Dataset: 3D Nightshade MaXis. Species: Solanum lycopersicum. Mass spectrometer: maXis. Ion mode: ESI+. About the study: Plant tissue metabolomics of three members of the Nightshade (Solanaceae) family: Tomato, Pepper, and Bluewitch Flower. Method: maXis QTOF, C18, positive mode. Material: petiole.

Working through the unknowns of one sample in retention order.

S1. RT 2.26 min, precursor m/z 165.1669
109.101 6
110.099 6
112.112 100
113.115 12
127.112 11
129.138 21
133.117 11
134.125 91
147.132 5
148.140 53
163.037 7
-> Precursor loses NH3 to 148.140, CH5N to 134.125. No formula scored well. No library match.

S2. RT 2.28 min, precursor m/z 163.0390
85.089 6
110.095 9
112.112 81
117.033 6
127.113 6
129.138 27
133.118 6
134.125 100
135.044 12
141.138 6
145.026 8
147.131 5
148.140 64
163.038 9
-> Precursor loses CO to 135.044. No formula scored well. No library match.

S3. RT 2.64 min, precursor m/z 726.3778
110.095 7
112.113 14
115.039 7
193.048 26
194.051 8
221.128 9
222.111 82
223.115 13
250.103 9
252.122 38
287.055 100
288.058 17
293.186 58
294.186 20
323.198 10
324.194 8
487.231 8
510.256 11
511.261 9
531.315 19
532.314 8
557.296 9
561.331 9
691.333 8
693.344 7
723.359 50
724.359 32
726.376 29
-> Fragments with one fitting formula: 115.039 C5H7O3+, 112.113 C7H14N+. No formula scored well. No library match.

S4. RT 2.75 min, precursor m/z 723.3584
112.112 4 C7H14N+
123.044 6 C7H7O2+
155.116 5
165.055 6 C9H9O3+
193.049 16 C10H9O4+
220.096 5
221.126 4
222.112 100 C12H16NO3+
223.116 10
250.107 15 C13H16NO4+
252.121 23
287.055 28
291.171 4
293.185 54 C16H25N2O3+
294.187 11
321.180 6 C17H25N2O4+
323.194 4 C12H27N4O6+
510.256 4
529.302 4
531.314 24
532.317 9
557.295 10 C29H41N4O7+
689.315 5 C37H45N4O9+ loss of CH6O
690.331 4
693.343 5
720.357 4
721.341 12
723.357 64 precursor
-> Tentative composition C38H51N4O10+.
